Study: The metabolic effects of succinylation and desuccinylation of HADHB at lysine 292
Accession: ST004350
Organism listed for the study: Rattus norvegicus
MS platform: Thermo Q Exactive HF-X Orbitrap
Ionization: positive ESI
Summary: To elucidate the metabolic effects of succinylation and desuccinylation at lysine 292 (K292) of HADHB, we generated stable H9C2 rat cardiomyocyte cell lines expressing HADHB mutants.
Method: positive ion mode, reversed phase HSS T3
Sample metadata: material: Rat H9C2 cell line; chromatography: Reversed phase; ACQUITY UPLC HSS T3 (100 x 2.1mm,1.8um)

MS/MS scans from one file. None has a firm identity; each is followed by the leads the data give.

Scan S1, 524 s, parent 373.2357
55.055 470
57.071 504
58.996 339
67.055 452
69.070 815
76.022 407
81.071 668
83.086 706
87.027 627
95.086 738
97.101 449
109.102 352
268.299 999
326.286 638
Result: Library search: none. No formula scored well. Small ions: 109.102 C8H13+, 97.101 C7H13+, 95.086 C7H11+, 83.086 C6H11+, 81.071 C6H9+, 69.070 C5H9+, 67.055 C5H7+, 57.071 C4H9+, 55.055 C4H7+.

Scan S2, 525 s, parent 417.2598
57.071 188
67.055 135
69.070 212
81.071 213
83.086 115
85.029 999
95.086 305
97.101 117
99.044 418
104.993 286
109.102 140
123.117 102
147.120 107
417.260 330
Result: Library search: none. Tentative formulas, best first: C20H37N2O7+ (score 0.14, explains 83%). Small ions: 123.117 C9H15+, 109.102 C8H13+, 99.044 C5H7O2+, 97.101 C7H13+, 95.086 C7H11+, 85.029 C4H5O2+, 83.086 C6H11+, 81.071 C6H9+, 69.070 C5H9+, 67.055 C5H7+, 57.071 C4H9+.

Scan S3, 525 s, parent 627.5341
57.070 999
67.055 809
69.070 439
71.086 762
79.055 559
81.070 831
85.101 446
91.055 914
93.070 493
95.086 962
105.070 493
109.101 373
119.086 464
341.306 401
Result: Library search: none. Tentative formulas, best first: C41H71O4+ (score 0.86, explains 88%). If right, neutral C41H70O4, [M+H]+. Under C41H71O4+: fragments: 341.306 C21H41O3+, 119.086 C9H11+, 109.101 C8H13+, 105.070 C8H9+, 95.086 C7H11+, 93.070 C7H9+, 91.055 C7H7+, 85.101 C6H13+, 81.070 C6H9+, 79.055 C6H7+, 71.086 C5H11+, 69.070 C5H9+, 67.055 C5H7+, 57.070 C4H9+.

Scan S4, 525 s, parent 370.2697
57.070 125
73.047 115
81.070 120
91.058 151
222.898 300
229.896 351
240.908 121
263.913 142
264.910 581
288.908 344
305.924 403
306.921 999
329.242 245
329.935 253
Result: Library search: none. No formula scored well. Small ions: 81.070 C6H9+, 57.070 C4H9+.

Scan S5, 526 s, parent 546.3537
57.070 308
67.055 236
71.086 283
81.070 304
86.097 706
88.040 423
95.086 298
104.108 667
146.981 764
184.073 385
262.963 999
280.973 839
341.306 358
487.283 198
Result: Tentative composition C26H54NNaO7P+. Likely class: Glycerophospholipids.
Peak formulas, by exact mass: 487.283: C23H45NaO7P+ loss of C3H9N | 341.306: C21H41O3+ | 104.108: C5H14NO+ | 95.086: C7H11+ | 88.040: C3H6NO2+ | 86.097: C5H12N+ | 81.070: C6H9+ | 71.086: C5H11+ | 67.055: C5H7+ | 57.070: C4H9+

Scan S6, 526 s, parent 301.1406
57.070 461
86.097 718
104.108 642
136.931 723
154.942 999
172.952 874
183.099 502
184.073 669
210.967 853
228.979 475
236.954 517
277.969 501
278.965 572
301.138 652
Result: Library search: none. No formula scored well. Small ions: 104.108 C5H14NO+, 86.097 C5H12N+, 57.070 C4H9+. Often a marker: 104.108 (choline); isomers are possible.

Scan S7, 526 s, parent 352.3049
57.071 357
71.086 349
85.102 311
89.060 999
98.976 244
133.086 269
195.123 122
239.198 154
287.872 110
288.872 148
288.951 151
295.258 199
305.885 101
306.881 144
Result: Tentative composition C18H42NO5+. Another ion of the same compound would help confirm this.
Peak formulas, by exact mass: 195.123: C8H19O5+ loss of C10H23N | 85.102: C6H13+ | 71.086: C5H11+ | 57.071: C4H9+

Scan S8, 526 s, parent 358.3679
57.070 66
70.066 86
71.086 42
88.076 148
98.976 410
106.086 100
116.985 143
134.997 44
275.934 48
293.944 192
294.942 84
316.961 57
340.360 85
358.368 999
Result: Tentative composition C22H48NO2+.

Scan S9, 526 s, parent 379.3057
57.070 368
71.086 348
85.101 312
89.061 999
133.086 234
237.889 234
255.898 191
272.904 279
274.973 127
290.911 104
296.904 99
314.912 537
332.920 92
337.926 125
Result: Tentative composition C20H43O6+.
Peak formulas, by exact mass: 133.086: C6H13O3+ | 89.061: C4H9O2+ | 85.101: C6H13+ | 71.086: C5H11+ | 57.070: C4H9+
Chance of each structure for C20H42O6 [M+H]+: 2-[2-[2-[2-(2-decoxyethoxy)ethoxy]ethoxy]ethoxy]ethanol, CCCCCCCCCCOCCOCCOCCOCCOCCO (0.38) | not listed (0.62)

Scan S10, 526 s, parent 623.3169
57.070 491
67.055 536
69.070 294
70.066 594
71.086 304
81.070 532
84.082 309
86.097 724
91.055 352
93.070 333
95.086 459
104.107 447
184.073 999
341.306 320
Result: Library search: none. No formula scored well. Small ions: 104.107 C5H14NO+, 95.086 C7H11+, 93.070 C7H9+, 91.055 C7H7+, 86.097 C5H12N+, 84.082 C5H10N+, 81.070 C6H9+, 71.086 C5H11+, 70.066 C4H8N+, 69.070 C5H9+, 67.055 C5H7+, 57.070 C4H9+. Often a marker: 104.107 (choline), 91.055 (benzyl or tropylium), 84.082 (lysine or pipecolate immonium); isomers are possible.

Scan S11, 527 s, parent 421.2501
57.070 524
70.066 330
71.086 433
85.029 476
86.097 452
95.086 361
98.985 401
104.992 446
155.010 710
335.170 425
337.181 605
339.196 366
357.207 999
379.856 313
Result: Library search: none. No formula scored well. Small ions: 95.086 C7H11+, 86.097 C5H12N+, 85.029 C4H5O2+, 71.086 C5H11+, 70.066 C4H8N+, 57.070 C4H9+. Often a marker: 70.066 (proline immonium); isomers are possible.

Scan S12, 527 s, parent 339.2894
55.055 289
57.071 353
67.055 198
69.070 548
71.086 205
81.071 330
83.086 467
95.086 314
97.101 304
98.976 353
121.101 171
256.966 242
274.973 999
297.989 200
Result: Ion formula C21H39O3+; adduct and structure open. May be an in-source fragment.
Peak formulas, by exact mass: 121.101: C9H13+ | 97.101: C7H13+ | 95.086: C7H11+ | 83.086: C6H11+ | 81.071: C6H9+ | 71.086: C5H11+ | 69.070: C5H9+ | 67.055: C5H7+ | 57.071: C4H9+ | 55.055: C4H7+

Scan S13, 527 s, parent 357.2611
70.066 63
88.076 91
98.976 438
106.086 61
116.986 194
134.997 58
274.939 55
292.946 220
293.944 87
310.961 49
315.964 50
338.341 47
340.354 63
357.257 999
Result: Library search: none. No formula scored well. Small ions: 106.086 C4H12NO2+, 88.076 C4H10NO+, 70.066 C4H8N+.

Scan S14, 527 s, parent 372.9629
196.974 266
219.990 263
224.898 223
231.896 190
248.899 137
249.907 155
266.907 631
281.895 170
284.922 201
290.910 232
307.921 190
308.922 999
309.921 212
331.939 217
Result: Likely inorganic or metal-containing ion.

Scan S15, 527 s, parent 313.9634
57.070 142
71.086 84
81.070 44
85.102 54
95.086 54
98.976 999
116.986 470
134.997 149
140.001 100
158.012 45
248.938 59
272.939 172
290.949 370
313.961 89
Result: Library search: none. No formula scored well. Small ions: 95.086 C7H11+, 85.102 C6H13+, 71.086 C5H11+, 57.070 C4H9+.

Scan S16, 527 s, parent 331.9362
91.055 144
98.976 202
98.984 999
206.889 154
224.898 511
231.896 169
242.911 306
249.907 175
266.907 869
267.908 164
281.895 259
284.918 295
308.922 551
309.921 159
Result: Likely inorganic or metal-containing ion.

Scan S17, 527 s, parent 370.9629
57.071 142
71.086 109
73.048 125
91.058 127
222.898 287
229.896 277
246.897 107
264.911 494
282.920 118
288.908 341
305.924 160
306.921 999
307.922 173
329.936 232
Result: Likely inorganic or metal-containing ion.

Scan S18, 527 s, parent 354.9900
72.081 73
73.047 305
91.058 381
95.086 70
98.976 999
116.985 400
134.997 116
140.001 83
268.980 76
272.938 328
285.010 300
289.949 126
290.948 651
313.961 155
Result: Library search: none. No formula scored well. Small ions: 95.086 C7H11+, 72.081 C4H10N+.

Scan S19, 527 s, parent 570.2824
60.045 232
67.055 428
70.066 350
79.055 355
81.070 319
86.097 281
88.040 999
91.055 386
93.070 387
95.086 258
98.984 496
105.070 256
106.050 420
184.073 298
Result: A weak lead: LPS 22:6, C28H44NO9P, [M+H]+.
Peak formulas, by exact mass: 184.073: C5H15NO4P+ | 106.050: C3H8NO3+ | 105.070: C8H9+ | 98.984: H4O4P+ | 95.086: C7H11+ | 93.070: C7H9+ | 91.055: C7H7+ | 88.040: C3H6NO2+ | 86.097: C5H12N+ | 81.070: C6H9+ | 79.055: C6H7+ | 70.066: C4H8N+ | 67.055: C5H7+ | 60.045: C2H6NO+

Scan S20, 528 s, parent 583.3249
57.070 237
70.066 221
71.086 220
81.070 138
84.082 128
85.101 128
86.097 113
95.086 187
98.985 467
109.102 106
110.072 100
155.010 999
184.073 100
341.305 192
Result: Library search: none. No formula scored well. Small ions: 110.072 C5H8N3+, 109.102 C8H13+, 95.086 C7H11+, 86.097 C5H12N+, 85.101 C6H13+, 84.082 C5H10N+, 81.070 C6H9+, 71.086 C5H11+, 70.066 C4H8N+, 57.070 C4H9+. Often a marker: 70.066 (proline immonium); isomers are possible.

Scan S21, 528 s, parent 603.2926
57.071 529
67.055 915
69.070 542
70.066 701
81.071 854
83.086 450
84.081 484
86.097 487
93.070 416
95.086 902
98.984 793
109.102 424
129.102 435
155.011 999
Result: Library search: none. No formula scored well. Small ions: 109.102 C8H13+, 95.086 C7H11+, 93.070 C7H9+, 86.097 C5H12N+, 84.081 C5H10N+, 83.086 C6H11+, 81.071 C6H9+, 70.066 C4H8N+, 69.070 C5H9+, 67.055 C5H7+, 57.071 C4H9+. Often a marker: 84.081 (lysine or pipecolate immonium), 70.066 (proline immonium); isomers are possible.

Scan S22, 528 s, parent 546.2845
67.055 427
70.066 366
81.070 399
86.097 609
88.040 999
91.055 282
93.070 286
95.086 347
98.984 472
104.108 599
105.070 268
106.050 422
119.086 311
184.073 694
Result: A weak lead: LPS 20:4, C26H44NO9P, [M+H]+.
Peak formulas, by exact mass: 184.073: C5H15NO4P+ | 119.086: C9H11+ | 106.050: C3H8NO3+ | 105.070: C8H9+ | 104.108: C5H14NO+ | 98.984: H4O4P+ | 95.086: C7H11+ | 93.070: C7H9+ | 91.055: C7H7+ | 88.040: C3H6NO2+ | 86.097: C5H12N+ | 81.070: C6H9+ | 70.066: C4H8N+ | 67.055: C5H7+

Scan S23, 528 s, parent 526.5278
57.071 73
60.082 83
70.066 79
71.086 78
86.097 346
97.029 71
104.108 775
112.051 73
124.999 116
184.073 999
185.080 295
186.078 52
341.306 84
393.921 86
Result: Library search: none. No formula scored well. Small ions: 112.051 C4H6N3O+, 104.108 C5H14NO+, 97.029 C5H5O2+, 86.097 C5H12N+, 71.086 C5H11+, 70.066 C4H8N+, 60.082 C3H10N+, 57.071 C4H9+. Often a marker: 104.108 (choline); isomers are possible.

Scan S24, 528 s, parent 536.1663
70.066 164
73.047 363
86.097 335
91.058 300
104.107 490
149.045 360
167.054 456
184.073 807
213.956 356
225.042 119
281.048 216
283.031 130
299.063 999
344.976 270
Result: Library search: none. No formula scored well. Small ions: 149.045 C5H9O5+, 104.107 C5H14NO+, 86.097 C5H12N+, 70.066 C4H8N+. Often a marker: 104.107 (choline), 70.066 (proline immonium); isomers are possible.

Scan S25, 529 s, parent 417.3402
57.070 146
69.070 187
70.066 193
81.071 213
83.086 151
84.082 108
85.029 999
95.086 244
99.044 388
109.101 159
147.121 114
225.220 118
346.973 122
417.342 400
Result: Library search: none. No formula scored well. Small ions: 109.101 C8H13+, 99.044 C5H7O2+, 95.086 C7H11+, 85.029 C4H5O2+, 84.082 C5H10N+, 83.086 C6H11+, 81.071 C6H9+, 70.066 C4H8N+, 69.070 C5H9+, 57.070 C4H9+. Often a marker: 70.066 (proline immonium); isomers are possible.

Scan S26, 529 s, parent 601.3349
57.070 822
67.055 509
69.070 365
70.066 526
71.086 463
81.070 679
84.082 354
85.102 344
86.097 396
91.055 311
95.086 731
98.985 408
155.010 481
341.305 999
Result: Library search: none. No formula scored well. Small ions: 95.086 C7H11+, 91.055 C7H7+, 86.097 C5H12N+, 85.102 C6H13+, 84.082 C5H10N+, 81.070 C6H9+, 71.086 C5H11+, 70.066 C4H8N+, 69.070 C5H9+, 67.055 C5H7+, 57.070 C4H9+. Often a marker: 91.055 (benzyl or tropylium), 84.082 (lysine or pipecolate immonium), 70.066 (proline immonium); isomers are possible.

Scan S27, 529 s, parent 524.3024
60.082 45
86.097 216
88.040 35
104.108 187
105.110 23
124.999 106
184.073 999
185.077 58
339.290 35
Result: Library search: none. No formula scored well. Small ions: 104.108 C5H14NO+, 86.097 C5H12N+. Often a marker: 104.108 (choline); isomers are possible.

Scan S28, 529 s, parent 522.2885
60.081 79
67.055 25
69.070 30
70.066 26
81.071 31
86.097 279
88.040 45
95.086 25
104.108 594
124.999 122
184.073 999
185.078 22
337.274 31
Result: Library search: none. No formula scored well. Small ions: 104.108 C5H14NO+, 86.097 C5H12N+, 60.081 C3H10N+. Often a marker: 104.108 (choline); isomers are possible.

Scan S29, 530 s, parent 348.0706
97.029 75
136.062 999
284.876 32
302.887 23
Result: [M+H]+ of C10H14N5O7P, probably adenosine 5'-monophosphate, Nc1ncnc2c1ncn2C1OC(COP(=O)(O)O)C(O)C1O.
Peak formulas, by exact mass: 136.062: C5H6N5+ protonated adenine | 97.029: C5H5O2+
Chance of each structure for C10H14N5O7P [M+H]+: adenosine 5'-monophosphate, Nc1ncnc2c1ncn2C1OC(COP(=O)(O)O)C(O)C1O (0.79) | 2'-Adenylic acid, Nc1ncnc2c1ncn2C1OC(CO)C(O)C1OP(=O)(O)O (0.05) | 3'-AMP, Nc1ncnc2c1ncn2C1OC(CO)C(OP(=O)(O)O)C1O (0.04) | 7-(5-O-phosphono-ribofuranosyl)-7H-purin-2-amine, N=c1nc2ncn(C3OC(COP(=O)(O)O)C(O)C3O)c2c[nH]1 (0.03) | not listed (0.09)
